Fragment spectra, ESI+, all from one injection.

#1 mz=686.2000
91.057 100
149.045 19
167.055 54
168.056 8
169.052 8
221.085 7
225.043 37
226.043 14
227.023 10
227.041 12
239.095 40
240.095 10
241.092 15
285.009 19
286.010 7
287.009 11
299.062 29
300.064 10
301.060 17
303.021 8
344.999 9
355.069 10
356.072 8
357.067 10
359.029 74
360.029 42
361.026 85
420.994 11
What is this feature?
Unassigned. Observed at 1313 s.

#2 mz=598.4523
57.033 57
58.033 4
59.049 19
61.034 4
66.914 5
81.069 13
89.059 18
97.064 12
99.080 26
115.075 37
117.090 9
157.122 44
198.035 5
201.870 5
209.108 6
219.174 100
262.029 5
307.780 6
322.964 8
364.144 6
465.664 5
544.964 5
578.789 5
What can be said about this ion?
By mass alone: 157.122 C9H17O2+, 115.075 C6H11O2+, 99.080 C6H11O+, 59.049 C3H7O+, 57.033 C3H5O+. Observed at 1344 s.

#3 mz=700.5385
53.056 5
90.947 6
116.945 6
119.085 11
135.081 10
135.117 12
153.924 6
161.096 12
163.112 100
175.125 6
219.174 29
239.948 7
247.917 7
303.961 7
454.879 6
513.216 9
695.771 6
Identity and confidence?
By mass alone: 163.112 C11H15O+, 135.117 C10H15+, 135.081 C9H11O+, 119.085 C9H11+. Observed at 1358 s.

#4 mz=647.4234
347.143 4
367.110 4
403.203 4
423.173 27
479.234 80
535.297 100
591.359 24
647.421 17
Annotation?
Ranked ion formulas (unconfirmed): C41H60O4P+ (score 0.10, explains 68%). Observed at 1382 s.

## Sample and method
Source given for the study: environmental samples
Mass spectrometer: Q Exactive
Preparation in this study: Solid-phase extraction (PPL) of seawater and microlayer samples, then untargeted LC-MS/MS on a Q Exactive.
Material: filter
Extract: solid-phase extraction (PPL)
Setting: seaspray mesocosm
Dataset: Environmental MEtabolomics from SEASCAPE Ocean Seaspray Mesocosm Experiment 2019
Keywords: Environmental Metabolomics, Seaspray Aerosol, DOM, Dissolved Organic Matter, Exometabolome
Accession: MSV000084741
